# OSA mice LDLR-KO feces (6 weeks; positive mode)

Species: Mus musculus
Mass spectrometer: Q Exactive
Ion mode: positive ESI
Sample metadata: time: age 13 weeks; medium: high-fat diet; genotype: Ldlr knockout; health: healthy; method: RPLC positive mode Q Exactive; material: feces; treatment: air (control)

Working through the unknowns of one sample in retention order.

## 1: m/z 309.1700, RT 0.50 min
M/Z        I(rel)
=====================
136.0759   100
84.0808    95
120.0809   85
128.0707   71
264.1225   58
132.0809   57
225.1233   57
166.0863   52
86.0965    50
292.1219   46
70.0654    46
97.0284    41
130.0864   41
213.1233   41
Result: By mass alone: 132.0809 C9H10N+, 120.0809 C8H10N+, 86.0965 C5H12N+, 84.0808 C5H10N+, 70.0654 C4H8N+. Commonly read as 120.0809 (phenylalanine immonium), 86.0965 (leucine or isoleucine immonium), 84.0808 (lysine or pipecolate immonium), though other structures fit. No formula scored well. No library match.

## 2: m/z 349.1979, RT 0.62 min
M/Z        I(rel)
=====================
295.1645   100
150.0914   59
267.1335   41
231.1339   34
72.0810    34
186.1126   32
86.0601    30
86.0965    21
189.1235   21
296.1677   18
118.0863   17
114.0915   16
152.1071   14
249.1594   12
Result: C15H29N2O7+; most likely C15H28N2O7 as [M+H]+. No structure assigned. Class: Carboxylic acids and derivatives. Confidence 0.89.
Peak formulas, by exact mass: m/z 295.1645 C15H23N2O4+ (3 H2O lost); m/z 267.1335 C13H19N2O4+ (C2H10O3 lost); m/z 249.1594 C14H21N2O2+; m/z 231.1339 C10H19N2O4+; m/z 189.1235 C8H17N2O3+; m/z 186.1126 C9H16NO3+; m/z 152.1071 C9H14NO+; m/z 150.0914 C9H12NO+; m/z 118.0863 C5H12NO2+; m/z 114.0915 C6H12NO+; m/z 86.0965 C5H12N+; m/z 86.0601 C4H8NO+; m/z 72.0810 C4H10N+

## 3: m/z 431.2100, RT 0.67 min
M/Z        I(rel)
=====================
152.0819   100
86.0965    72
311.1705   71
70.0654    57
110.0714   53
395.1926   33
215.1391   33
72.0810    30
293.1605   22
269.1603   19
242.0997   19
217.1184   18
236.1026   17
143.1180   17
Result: C18H31N4O8+; most likely C18H30N4O8 as [M+H]+. No structure assigned. Confidence 0.75.
Chance of each structure for C18H30N4O8 [M+H]+: CC(C)CC(NC(=O)C(Cc1c[nH]cn1)NCC1(O)OC(CO)C(O)C1O)C(=O)O (in silico), p=0.06; CC(C)CC(NC(=O)C(Cc1cnc[nH]1)NC1OC(CO)C(O)C(O)C1O)C(=O)O, p=0.05; CCC(C)C(NC(=O)C(Cc1c[nH]cn1)NCC1(O)OC(CO)C(O)C1O)C(=O)O (in silico), p=0.03; something else, p=0.86
Peak formulas, by exact mass: m/z 395.1926 C18H27N4O6+ (2 H2O lost); m/z 236.1026 C11H14N3O3+; m/z 217.1184 C9H17N2O4+; m/z 215.1391 C10H19N2O3+; m/z 152.0819 C7H10N3O+; m/z 143.1180 C7H15N2O+; m/z 110.0714 C5H8N3+; m/z 86.0965 C5H12N+; m/z 72.0810 C4H10N+; m/z 70.0654 C4H8N+
